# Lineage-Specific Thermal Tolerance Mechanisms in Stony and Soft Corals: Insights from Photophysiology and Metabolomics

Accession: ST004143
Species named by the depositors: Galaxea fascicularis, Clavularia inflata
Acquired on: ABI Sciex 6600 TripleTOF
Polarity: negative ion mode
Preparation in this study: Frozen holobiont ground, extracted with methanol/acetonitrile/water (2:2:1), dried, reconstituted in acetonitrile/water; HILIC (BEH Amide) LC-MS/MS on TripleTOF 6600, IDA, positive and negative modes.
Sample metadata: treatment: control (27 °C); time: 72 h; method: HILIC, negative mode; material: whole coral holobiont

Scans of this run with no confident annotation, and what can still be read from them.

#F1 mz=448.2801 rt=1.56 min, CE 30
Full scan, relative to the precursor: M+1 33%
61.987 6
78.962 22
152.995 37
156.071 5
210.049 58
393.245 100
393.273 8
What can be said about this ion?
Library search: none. Candidate ion formulas, none certain: C22H43NO6P- 0.62; C24H38N3O5- 0.23. Top candidate: [M-H]- of C22H44NO6P. If C22H43NO6P-: peaks explained: 393.273 C20H42O5P-, 152.995 C3H6O5P-.

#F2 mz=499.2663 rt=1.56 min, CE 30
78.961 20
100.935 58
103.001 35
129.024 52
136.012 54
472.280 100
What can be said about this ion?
Best ion formula, uncertain: C22H44O10P-. This ion alone may not settle the call. Some main peaks are unassigned, so the spectrum may be mixed. The spectrum may be mixed.

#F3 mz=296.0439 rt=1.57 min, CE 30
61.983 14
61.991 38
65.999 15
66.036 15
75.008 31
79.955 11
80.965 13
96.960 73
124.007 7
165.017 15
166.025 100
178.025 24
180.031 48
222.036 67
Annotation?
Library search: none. Candidate ion formulas, none certain: C9H14NO8S- 0.18. Small ions: 75.008 C2H3O3-, 66.036 C4H4N-.

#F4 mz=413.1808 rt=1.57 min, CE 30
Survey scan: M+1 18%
43.018 24 C2H3O-
59.014 38 C2H3O2-
67.057 20 C5H7-
71.011 41
75.009 11 C2H3O3-
99.005 36
113.057 39
123.051 41
135.077 57
137.061 100 C8H9O2-
139.075 29 C8H11O2-
151.076 30 C9H11O2-
324.102 22
Best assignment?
Best ion formula, uncertain: C20H29O9-. This ion alone may not settle the call. Estimated probability 0.65.

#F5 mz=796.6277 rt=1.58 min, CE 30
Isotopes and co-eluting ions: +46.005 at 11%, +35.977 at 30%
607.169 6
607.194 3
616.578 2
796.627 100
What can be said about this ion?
Best ion formula, uncertain: C46H86NO9-. This scan alone may not settle the call.

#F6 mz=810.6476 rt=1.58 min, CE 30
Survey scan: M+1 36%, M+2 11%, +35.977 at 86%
179.056 1 C6H11O6-
242.067 1 C10H12NO6-
630.580 5 C41H76NO3-
630.604 3
648.583 3
750.566 1
810.648 100 precursor
What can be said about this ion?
A weak lead: HexCer 41:2;O3, C47H89NO9, [M-H]-. This scan alone may not settle the call. Estimated probability 0.69.

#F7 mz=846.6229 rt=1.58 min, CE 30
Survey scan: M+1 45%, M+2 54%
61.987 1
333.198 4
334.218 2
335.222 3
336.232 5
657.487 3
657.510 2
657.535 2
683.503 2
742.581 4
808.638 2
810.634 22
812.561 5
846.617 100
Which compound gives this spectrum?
Best ion formula, uncertain: C47H89ClNO9-. This ion alone may not settle the call.

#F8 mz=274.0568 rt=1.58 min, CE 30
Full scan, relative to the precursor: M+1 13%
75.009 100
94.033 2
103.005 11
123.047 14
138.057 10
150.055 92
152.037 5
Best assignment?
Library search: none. Candidate ion formulas, none certain: C10H12NO8- 0.74; C11H16NO3S2- 0.17; C14H12NO3S- 0.08. Top candidate: [M-H]- of C10H13NO8. If C10H12NO8-: fragment formulas: 152.037 C7H6NO3-, 150.055 C8H8NO2-, 138.057 C7H8NO2-, 123.047 C7H7O2-, 103.005 C3H3O4-, 75.009 C2H3O3-.

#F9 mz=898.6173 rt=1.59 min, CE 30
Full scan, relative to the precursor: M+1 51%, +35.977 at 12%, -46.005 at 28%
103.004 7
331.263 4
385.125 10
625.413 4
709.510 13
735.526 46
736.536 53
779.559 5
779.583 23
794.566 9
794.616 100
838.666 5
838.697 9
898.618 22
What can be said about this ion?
Best ion formula, uncertain: C49H89NO11P-. This ion alone may not settle the call.

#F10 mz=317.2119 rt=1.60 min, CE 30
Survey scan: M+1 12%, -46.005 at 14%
59.013 91 C2H3O2-
61.989 93
71.015 100 C3H3O2-
Which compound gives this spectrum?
Best ion formula, uncertain: C20H29O3-. Estimated probability 0.61.

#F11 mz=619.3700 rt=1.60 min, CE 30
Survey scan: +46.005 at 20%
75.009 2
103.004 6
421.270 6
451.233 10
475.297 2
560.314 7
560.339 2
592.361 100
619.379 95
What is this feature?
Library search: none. Formula: undetermined. Precursor loses HCN to 592.361. Small ions: 103.004 C3H3O4-.

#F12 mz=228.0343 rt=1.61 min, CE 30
42.000 5
60.976 100 CHOS-
65.995 13
72.974 42 C2HOS-
126.002 56 C5H4NOS-
Annotation?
Likely formula C9H11NO4S ([M-H]-, ion C9H10NO4S-). This scan alone may not settle the call. Estimated probability 0.81. The spectrum may be mixed.

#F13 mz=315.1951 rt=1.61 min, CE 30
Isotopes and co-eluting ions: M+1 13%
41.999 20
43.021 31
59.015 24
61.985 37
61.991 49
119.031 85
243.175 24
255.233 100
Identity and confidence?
The ion is C20H27O3-. This scan alone may not settle the call. Some main peaks are unassigned, so the spectrum may be mixed.

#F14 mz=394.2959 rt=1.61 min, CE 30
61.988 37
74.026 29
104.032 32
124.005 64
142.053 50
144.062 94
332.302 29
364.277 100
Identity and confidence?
Best ion formula, uncertain: C23H40NO4-. This scan alone may not settle the call. Some main peaks are unassigned, so the spectrum may be mixed. The spectrum may be mixed.

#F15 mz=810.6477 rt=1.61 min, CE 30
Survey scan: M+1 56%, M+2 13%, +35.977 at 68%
380.350 1 C24H46NO2-
630.543 1 C40H72NO4-
630.588 3 C41H76NO3-
648.570 1
750.559 1
808.054 1
810.644 100 precursor
What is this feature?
A weak lead: HexCer 41:2;O3, C47H89NO9, [M-H]-. Estimated probability 0.57.

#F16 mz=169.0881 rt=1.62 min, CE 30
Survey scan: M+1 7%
43.021 59 C2H3O-
69.034 100 C4H5O-
95.045 29
95.056 59
125.060 34 C7H9O2- (C2H4O lost)
Identity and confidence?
Best ion formula, uncertain: C9H13O3-. Estimated probability 0.51.

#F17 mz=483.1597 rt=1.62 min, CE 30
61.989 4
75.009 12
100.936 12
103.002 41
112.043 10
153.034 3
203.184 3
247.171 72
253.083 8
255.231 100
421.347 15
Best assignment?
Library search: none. Formula: undetermined. Small ions: 103.002 C3H3O4-, 75.009 C2H3O3-. The spectrum may be mixed.

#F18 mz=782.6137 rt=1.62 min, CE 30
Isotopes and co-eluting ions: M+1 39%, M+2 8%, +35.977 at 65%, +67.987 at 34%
59.013 1 C2H3O2-
89.024 3 C3H5O3-
119.032 2
161.045 2 C6H9O5-
216.089 2 C9H14NO5-
305.243 1
399.147 1
584.464 2
602.545 16
620.549 8 C35H74NO7-
764.525 5
782.616 100 precursor
Annotation?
[M-H]- of HexCer 39:2;O3, C45H85NO9. This scan alone may not settle the call. Estimated probability 0.91.

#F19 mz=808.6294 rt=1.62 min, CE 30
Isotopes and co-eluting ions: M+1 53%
628.541 1 C44H70NO-
628.581 3
646.568 4
782.602 1
782.627 1
806.114 3
808.635 100 precursor
Which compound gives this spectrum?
Likely formula C47H87NO9 ([M-H]-, ion C47H86NO9-). Class: Sphingolipids. This scan alone may not settle the call. Estimated probability 0.92.

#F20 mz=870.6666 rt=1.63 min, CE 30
707.510 10
708.506 16
751.567 7 C44H79O9-
766.564 26
796.575 3
810.648 100 C47H88NO9- (C2H4O2 lost)
824.666 2
Which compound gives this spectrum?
Best ion formula, uncertain: C49H92NO11-. Estimated probability 0.72. The spectrum may be mixed.

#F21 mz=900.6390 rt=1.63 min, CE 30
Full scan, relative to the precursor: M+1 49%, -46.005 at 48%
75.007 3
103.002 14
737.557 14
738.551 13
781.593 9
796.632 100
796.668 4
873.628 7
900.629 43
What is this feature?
Best ion formula, uncertain: C49H91NO11P-. This ion alone may not settle the call.

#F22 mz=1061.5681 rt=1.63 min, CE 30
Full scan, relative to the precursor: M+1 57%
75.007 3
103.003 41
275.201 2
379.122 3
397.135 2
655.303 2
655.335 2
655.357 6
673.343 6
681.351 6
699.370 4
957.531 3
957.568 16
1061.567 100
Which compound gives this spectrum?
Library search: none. Formula: undetermined. Small ions: 103.003 C3H3O4-, 75.007 C2H3O3-.

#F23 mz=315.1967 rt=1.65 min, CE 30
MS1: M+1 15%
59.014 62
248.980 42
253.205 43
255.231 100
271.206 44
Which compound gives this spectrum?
Best ion formula, uncertain: C20H27O3-. Some main peaks are unassigned, so the spectrum may be mixed.

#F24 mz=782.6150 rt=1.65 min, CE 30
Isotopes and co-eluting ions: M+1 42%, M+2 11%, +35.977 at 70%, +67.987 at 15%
89.022 2 C3H5O3-
119.035 2 C4H7O4-
179.062 2
303.230 5 C20H31O2-
317.198 2 C16H29O6-
584.479 3
602.535 4
602.565 2 C43H72N-
620.555 2
722.502 6
722.532 8
722.568 1
755.536 3
782.615 100 precursor
Identity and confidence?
Best ion formula, uncertain: C45H84NO9-. Estimated probability 0.66.

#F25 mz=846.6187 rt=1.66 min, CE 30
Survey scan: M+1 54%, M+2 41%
61.989 1
335.213 1 C21H32ClO-
336.230 1
458.254 3
657.490 1
657.508 1
657.532 1 C38H73O8-
742.563 1
808.617 1
808.649 1
810.648 20 C47H88NO9- (HCl lost)
844.621 1
846.618 100 precursor
Annotation?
Likely the lipid HexCer 41:2;O3 (C47H89NO9, [M+Cl]-). This ion alone may not settle the call. Estimated probability 0.86.

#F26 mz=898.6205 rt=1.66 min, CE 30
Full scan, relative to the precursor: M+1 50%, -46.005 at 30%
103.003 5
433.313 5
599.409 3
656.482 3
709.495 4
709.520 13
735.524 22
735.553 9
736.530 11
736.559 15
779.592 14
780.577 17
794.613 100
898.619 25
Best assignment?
Best ion formula, uncertain: C49H89NO11P-. This ion alone may not settle the call.

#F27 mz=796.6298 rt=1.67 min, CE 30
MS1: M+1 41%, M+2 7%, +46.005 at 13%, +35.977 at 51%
257.224 1 C19H29-
607.177 3
616.556 5 C36H74NO6-
616.580 1 C44H74N-
634.562 1
634.607 1
720.486 2
796.629 100 precursor
What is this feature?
Likely the lipid HexCer 40:2;O3 (C46H87NO9, [M-H]-). This scan alone may not settle the call. Estimated probability 0.83.

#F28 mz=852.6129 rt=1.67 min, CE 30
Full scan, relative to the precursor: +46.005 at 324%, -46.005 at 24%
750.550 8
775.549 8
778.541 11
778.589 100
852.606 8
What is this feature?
The ion is C48H87NO9P-. This scan alone may not settle the call.

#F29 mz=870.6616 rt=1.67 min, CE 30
707.502 16
708.495 4
708.521 5 C37H74NO11-
751.555 6
766.585 18 C44H80NO9-
810.649 100 C47H88NO9- (C2H4O2 lost)
Annotation?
Best ion formula, uncertain: C49H92NO11-. This ion alone may not settle the call. Estimated probability 0.77. The spectrum may be mixed.
